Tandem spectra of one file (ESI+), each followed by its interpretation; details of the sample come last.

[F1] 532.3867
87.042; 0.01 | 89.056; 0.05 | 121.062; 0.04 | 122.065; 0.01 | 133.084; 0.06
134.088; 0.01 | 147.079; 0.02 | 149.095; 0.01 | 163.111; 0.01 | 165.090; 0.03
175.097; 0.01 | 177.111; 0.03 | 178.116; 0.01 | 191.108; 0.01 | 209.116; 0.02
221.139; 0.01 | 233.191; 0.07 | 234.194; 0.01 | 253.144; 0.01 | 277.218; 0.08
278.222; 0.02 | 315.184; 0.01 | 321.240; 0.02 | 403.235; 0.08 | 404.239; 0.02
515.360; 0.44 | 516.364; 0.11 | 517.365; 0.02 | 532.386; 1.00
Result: Likely CC(C)(C)CC(C)(C)c1ccc(OCCOCCOCCOCCOCCOCCOCCO)cc1 (C28H50O8, [M+NH4]+). Likely class: Benzene and substituted derivatives. Observed at 850 s.
Possible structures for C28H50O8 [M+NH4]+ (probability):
CC(C)(C)CC(C)(C)c1ccc(OCCOCCOCCOCCOCCOCCOCCO)cc1, p=76%
CCCCCC(C)(C)c1ccc(OCCOCCOCCOCCOCCOCCOCCO)cc1, p=4%
none of these, p=20%
Assigned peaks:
532.386 C28H54NO8+ (precursor)
515.360 C28H51O8+
403.235 C20H35O8+ from *c1ccc(OCCOCCOCCOCCOCCOCCOCCO)cc1

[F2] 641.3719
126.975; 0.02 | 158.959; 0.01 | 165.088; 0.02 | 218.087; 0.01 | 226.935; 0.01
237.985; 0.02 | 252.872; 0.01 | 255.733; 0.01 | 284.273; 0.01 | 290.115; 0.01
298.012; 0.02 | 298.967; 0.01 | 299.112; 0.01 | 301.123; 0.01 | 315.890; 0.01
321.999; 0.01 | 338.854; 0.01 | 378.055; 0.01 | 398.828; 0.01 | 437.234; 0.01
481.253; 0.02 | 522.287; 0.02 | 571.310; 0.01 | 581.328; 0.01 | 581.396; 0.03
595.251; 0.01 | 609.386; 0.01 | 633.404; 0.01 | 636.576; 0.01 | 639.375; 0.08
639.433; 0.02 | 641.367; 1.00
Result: Tentative composition C32H58KO10+. Another ion of the same compound would help confirm this. Observed at 850 s.

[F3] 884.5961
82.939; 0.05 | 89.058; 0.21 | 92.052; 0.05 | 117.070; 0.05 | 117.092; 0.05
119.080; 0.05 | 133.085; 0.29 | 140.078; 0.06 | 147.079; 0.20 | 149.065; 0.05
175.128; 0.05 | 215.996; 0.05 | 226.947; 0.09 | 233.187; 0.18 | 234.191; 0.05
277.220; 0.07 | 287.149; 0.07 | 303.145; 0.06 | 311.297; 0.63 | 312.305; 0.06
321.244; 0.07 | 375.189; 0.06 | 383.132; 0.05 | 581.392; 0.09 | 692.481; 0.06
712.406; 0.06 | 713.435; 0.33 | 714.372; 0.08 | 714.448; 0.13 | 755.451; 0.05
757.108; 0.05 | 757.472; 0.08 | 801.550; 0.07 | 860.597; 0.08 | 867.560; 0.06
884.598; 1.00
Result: Fragments with one fitting formula: 119.080 C4H11N2O2+, 117.070 C9H9+, 89.058 C4H9O2+. Possible markers: 89.058 (polyethylene glycol unit). Observed at 852 s.

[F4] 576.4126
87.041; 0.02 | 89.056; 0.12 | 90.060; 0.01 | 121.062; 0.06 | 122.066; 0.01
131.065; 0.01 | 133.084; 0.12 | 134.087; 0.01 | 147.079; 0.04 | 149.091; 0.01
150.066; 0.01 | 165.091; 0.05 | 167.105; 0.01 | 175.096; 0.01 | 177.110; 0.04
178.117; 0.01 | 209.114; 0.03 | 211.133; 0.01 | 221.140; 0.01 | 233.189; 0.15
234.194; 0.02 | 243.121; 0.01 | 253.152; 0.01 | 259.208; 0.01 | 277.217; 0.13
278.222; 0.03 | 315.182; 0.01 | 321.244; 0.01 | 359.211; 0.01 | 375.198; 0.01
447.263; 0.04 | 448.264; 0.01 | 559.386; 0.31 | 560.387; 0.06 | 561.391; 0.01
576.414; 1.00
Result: Likely Anapoe-X-114, CC(C)(C)CC(C)(C)c1ccc(OCCOCCOCCOCCOCCOCCOCCOCCO)cc1 (C30H54O9, [M+NH4]+). Observed at 852 s.
Possible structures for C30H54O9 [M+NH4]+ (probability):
Anapoe-X-114, CC(C)(C)CC(C)(C)c1ccc(OCCOCCOCCOCCOCCOCCOCCOCCO)cc1, p=74%
CCCCCCCCc1ccc(OCCOCCOCCOCCOCCOCCOCCOCCO)cc1, p=4%
none of these, p=22%
Assigned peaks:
576.414 C30H58NO9+ (precursor)
559.386 C30H55O9+

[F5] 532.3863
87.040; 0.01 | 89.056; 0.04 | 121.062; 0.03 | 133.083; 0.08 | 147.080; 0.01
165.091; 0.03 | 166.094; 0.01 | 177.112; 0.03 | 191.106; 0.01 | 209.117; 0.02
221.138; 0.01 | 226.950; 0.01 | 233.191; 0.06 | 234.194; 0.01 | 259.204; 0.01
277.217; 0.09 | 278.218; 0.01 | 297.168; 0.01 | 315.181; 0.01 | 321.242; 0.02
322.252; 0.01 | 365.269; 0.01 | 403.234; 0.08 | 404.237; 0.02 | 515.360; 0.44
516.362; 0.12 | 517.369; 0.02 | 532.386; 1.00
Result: Likely CC(C)(C)CC(C)(C)c1ccc(OCCOCCOCCOCCOCCOCCOCCO)cc1 (C28H50O8, [M+NH4]+). Likely class: Benzene and substituted derivatives. Observed at 852 s.
Possible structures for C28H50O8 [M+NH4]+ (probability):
CC(C)(C)CC(C)(C)c1ccc(OCCOCCOCCOCCOCCOCCOCCO)cc1, p=76%
CCCCCC(C)(C)c1ccc(OCCOCCOCCOCCOCCOCCOCCO)cc1, p=4%
none of these, p=20%
Assigned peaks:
532.386 C28H54NO8+ (precursor)
515.360 C28H51O8+
403.234 C20H35O8+ from *c1ccc(OCCOCCOCCOCCOCCOCCOCCO)cc1
209.117 C12H17O3+

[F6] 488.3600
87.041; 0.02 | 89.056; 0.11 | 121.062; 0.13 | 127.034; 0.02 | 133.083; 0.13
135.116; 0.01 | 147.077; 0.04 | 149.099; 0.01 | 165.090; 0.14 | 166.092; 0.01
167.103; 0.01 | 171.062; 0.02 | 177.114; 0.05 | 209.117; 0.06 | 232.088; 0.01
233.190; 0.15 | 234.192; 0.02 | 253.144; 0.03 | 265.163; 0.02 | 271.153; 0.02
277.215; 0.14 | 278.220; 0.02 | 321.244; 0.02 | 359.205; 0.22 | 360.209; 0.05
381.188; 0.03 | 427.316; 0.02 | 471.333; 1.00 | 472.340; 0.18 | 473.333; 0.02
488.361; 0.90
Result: Likely CC(C)(C)CC(C)(C)c1ccc(OCCOCCOCCOCCOCCOCCO)cc1 (C26H46O7, [M+NH4]+). Likely class: Benzene and substituted derivatives. Observed at 852 s.
Possible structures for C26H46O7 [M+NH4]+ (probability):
CC(C)(C)CC(C)(C)c1ccc(OCCOCCOCCOCCOCCOCCO)cc1, p=77%
none of these, p=23%
Assigned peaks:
488.361 C26H50NO7+ (precursor)
471.333 C26H47O7+
359.205 C18H31O7+ from *c1ccc(OCCOCCOCCOCCOCCOCCO)cc1
209.117 C12H17O3+

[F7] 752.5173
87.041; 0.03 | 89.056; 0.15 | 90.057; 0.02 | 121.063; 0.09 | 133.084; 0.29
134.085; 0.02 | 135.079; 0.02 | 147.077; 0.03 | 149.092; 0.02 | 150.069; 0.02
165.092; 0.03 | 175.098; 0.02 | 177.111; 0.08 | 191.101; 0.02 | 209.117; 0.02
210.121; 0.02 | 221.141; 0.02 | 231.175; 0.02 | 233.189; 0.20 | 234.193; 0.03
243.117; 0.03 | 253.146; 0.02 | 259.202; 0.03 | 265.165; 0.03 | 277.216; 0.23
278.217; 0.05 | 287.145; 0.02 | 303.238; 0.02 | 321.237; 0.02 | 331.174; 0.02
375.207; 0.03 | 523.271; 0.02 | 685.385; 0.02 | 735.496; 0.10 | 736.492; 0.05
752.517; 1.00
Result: Ion formula C38H74NO13+; adduct and structure open. Observed at 853 s.
Assigned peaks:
752.517 C38H74NO13+ (precursor)
523.271 C24H43O12+
375.207 C29H27+
331.174 C16H27O7+
287.145 C14H23O6+
265.165 C12H25O6+
259.202 C18H27O+
243.117 C19H15+
231.175 C16H23O+
209.117 C12H17O3+
135.079 C9H11O+

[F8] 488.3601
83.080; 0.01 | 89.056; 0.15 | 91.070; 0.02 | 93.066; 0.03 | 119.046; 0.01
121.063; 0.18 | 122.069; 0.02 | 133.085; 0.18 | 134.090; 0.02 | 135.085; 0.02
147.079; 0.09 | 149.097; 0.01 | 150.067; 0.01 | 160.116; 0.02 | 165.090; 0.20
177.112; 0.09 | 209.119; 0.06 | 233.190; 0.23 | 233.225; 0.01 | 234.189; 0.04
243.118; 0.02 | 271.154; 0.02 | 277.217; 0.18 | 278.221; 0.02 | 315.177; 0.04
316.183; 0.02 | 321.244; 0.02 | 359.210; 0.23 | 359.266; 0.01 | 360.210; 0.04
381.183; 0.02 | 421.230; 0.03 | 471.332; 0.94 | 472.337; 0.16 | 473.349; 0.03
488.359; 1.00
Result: Likely CC(C)(C)CC(C)(C)c1ccc(OCCOCCOCCOCCOCCOCCO)cc1 (C26H46O7, [M+NH4]+). Likely class: Benzene and substituted derivatives. Observed at 853 s.
Possible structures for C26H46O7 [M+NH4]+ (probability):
CC(C)(C)CC(C)(C)c1ccc(OCCOCCOCCOCCOCCOCCO)cc1, p=76%
none of these, p=24%
Assigned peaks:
488.359 C26H50NO7+ (precursor)
471.332 C26H47O7+
315.177 C16H27O6+

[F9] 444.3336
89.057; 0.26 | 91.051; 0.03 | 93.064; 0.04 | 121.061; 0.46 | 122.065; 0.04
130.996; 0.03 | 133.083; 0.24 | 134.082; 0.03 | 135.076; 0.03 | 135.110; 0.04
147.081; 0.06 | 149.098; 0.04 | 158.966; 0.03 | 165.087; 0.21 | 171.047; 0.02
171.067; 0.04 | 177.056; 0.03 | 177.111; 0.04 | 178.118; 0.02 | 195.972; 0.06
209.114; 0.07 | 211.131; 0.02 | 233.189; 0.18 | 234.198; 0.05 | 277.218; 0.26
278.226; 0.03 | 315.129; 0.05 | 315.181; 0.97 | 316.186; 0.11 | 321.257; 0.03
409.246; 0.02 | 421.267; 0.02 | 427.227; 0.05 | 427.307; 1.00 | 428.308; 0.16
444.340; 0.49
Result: Likely CC(C)(C)CC(C)(C)c1ccc(OCCOCCOCCOCCOCCO)cc1 (C24H42O6, [M+NH4]+). Likely class: Benzene and substituted derivatives. This scan alone may not settle the call. Observed at 854 s.
Possible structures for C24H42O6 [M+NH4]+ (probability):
CC(C)(C)CC(C)(C)c1ccc(OCCOCCOCCOCCOCCO)cc1, p=72%
none of these, p=28%
Assigned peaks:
427.307 C24H43O6+
315.181 C16H27O6+ from *c1ccc(OCCOCCOCCOCCOCCO)cc1

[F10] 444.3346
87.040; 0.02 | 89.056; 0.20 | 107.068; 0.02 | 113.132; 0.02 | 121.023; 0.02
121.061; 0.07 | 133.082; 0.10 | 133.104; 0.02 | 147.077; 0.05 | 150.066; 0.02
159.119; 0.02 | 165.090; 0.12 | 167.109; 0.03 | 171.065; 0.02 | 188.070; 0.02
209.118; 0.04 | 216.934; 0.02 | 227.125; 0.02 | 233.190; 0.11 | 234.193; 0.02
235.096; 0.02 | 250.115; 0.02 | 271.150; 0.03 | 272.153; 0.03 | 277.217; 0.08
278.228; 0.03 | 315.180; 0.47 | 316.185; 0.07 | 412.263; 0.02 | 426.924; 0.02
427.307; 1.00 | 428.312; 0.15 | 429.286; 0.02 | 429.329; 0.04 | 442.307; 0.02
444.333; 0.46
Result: Likely CC(C)(C)CC(C)(C)c1ccc(OCCOCCOCCOCCOCCO)cc1 (C24H42O6, [M+NH4]+). Likely class: Benzene and substituted derivatives. Observed at 855 s.
Possible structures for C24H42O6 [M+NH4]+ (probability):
CC(C)(C)CC(C)(C)c1ccc(OCCOCCOCCOCCOCCO)cc1, p=73%
CCCCCC(C)(C)c1ccc(OCCOCCOCCOCCOCCO)cc1, p=5%
none of these, p=22%
Assigned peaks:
444.333 C24H46NO6+ (precursor)
427.307 C24H43O6+
315.180 C16H27O6+ from *c1ccc(OCCOCCOCCOCCOCCO)cc1
209.118 C12H17O3+

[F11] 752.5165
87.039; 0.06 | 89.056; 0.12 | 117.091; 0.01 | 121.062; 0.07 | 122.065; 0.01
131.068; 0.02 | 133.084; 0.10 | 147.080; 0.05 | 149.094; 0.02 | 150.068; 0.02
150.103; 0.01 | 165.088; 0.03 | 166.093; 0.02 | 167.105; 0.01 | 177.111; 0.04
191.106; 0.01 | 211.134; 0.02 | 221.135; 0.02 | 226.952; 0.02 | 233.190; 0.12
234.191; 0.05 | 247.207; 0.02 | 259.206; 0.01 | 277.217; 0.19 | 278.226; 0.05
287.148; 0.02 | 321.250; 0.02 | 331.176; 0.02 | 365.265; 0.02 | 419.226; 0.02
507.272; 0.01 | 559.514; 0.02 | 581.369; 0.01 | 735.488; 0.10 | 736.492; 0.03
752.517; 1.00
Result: [M+NH4]+ of C38H70O13; a weak lead is CC(C)(C)CC(C)(C)c1ccc(OCCOCCOCCOCCOCCOCCOCCOCCOCCOCCOCCOCCO)cc1 or something close to it. Observed at 855 s.
Possible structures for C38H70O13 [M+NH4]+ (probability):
CC(C)(C)CC(C)(C)c1ccc(OCCOCCOCCOCCOCCOCCOCCOCCOCCOCCOCCOCCO)cc1, p=46%
CCCCCCCCc1ccc(OCCOCCOCCOCCOCCOCCOCCOCCOCCOCCOCCOCCO)cc1, p=12%
none of these, p=42%
Assigned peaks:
752.517 C38H74NO13+ (precursor)
735.488 C38H71O13+
419.226 C20H35O9+
365.265 C22H37O4+
287.148 C14H23O6+
259.206 C18H27O+
191.106 C12H15O2+
167.105 C10H15O2+
117.091 C6H13O2+

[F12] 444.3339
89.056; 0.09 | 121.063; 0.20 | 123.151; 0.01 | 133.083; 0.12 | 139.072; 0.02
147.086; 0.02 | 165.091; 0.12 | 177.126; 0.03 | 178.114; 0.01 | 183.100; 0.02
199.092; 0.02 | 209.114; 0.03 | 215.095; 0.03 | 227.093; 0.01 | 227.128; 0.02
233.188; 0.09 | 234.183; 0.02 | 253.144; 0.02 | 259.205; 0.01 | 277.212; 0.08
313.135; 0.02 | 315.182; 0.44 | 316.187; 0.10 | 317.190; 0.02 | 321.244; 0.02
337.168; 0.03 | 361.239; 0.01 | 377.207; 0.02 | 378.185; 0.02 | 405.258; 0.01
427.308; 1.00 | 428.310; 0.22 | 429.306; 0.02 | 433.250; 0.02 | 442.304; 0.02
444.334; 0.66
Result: Ion formula C24H46NO6+; adduct and structure open. Observed at 856 s.

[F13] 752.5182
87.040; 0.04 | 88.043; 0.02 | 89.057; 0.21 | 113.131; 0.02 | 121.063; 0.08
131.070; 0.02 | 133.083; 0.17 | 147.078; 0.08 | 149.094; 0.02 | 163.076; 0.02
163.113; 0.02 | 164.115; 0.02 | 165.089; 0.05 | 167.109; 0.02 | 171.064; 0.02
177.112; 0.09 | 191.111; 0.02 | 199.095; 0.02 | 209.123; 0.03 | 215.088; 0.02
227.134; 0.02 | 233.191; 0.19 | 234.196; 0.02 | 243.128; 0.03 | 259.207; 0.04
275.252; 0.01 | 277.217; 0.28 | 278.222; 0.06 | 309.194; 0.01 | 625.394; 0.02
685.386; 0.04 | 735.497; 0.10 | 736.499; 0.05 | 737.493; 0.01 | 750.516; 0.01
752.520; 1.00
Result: Ion formula C38H74NO13+; adduct and structure open. This scan alone may not settle the call. Observed at 856 s.

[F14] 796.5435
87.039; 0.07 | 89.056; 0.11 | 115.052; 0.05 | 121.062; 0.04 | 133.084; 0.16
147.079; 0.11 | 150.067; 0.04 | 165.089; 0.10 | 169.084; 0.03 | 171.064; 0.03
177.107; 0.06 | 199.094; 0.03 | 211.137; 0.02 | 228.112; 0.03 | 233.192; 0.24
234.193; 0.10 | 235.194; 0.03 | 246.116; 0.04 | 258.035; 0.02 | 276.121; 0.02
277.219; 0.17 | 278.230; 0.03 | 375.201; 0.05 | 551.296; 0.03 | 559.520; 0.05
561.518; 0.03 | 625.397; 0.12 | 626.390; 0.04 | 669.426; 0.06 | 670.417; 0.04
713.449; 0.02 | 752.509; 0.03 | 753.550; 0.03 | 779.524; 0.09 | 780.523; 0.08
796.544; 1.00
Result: Ion formula C40H78NO14+; adduct and structure open. This scan alone may not settle the call. Observed at 856 s.

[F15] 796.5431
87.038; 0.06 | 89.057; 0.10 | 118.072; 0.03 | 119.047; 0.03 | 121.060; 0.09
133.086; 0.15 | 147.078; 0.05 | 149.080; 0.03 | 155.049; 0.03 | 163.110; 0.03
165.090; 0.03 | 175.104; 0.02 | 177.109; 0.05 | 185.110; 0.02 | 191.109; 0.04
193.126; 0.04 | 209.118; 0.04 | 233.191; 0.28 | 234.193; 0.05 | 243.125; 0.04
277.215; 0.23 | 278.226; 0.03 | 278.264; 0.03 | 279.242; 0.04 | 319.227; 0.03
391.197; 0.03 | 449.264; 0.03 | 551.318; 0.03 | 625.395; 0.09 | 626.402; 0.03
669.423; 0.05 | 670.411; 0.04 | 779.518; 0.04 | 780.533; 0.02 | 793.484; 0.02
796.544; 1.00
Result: [M+NH4]+ of C40H74O14; a weak lead is Triton X-100.13, CC(C)(C)CC(C)(C)c1ccc(OCCOCCOCCOCCOCCOCCOCCOCCOCCOCCOCCOCCOCCO)cc1 or something close to it. This scan alone may not settle the call. Observed at 857 s.
Possible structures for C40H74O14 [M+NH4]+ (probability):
Triton X-100.13, CC(C)(C)CC(C)(C)c1ccc(OCCOCCOCCOCCOCCOCCOCCOCCOCCOCCOCCOCCOCCO)cc1, p=30%
CCCCCCCCc1ccc(OCCOCCOCCOCCOCCOCCOCCOCCOCCOCCOCCOCCOCCO)cc1, p=12%
none of these, p=58%
Assigned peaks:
796.544 C40H78NO14+ (precursor)
779.518 C40H75O14+
391.197 C18H31O9+
319.227 C20H31O3+
209.118 C12H17O3+
163.110 C11H15O+
155.049 C11H7O+
149.080 C6H13O4+

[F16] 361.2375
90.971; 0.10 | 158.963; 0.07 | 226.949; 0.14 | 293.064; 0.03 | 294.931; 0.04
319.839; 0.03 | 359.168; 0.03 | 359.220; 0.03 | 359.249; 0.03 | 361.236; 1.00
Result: Tentative composition C20H34NaO4+. This scan alone may not settle the call. Observed at 859 s.

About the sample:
Instrument: maXis 4G
Study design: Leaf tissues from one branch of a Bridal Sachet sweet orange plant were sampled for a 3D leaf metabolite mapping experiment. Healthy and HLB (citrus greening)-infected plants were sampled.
Run details: run type: blank
Data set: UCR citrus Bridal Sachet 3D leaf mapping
